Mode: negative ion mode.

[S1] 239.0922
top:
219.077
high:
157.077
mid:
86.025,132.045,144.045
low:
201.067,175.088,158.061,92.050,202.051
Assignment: Best ion formula, uncertain: C12H15O5-. Some main peaks are unassigned, so the spectrum may be mixed.

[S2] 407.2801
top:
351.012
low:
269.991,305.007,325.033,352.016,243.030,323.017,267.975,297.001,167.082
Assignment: Best ion formula, uncertain: C24H39O5-. Some main peaks are unassigned, so the spectrum may be mixed.

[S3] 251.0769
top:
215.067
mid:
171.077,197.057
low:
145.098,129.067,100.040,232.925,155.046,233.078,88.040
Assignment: Low-mass fragments fit 171.077 C7H11N2O3-, 129.067 C5H9N2O2-, 100.040 C4H6NO2-.

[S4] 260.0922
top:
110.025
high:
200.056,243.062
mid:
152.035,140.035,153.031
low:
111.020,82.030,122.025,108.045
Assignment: Best ion formula, uncertain: C14H14NO4-.
Annotated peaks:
- 152.035: C7H6NO3-
- 140.035: C6H6NO3-
- 110.025: C5H4NO2-
- 82.030: C4H4NO-

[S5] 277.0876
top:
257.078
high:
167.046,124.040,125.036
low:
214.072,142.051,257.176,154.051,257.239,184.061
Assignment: Low-mass fragments fit 142.051 C6H8NO3-, 125.036 C5H5N2O2-.

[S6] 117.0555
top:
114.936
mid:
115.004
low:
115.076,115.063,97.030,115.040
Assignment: Ion formula C5H9O3-; adduct and structure open. Some main peaks are unassigned, so the spectrum may be mixed.

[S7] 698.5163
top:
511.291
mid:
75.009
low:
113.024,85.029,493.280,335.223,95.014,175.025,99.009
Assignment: Low-mass fragments fit 113.024 C5H5O3-, 85.029 C4H5O2-, 75.009 C2H3O3-.

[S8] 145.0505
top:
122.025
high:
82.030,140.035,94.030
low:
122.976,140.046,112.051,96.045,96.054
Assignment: Ion formula C6H9O4-; adduct and structure open. Some main peaks are unassigned, so the spectrum may be mixed.
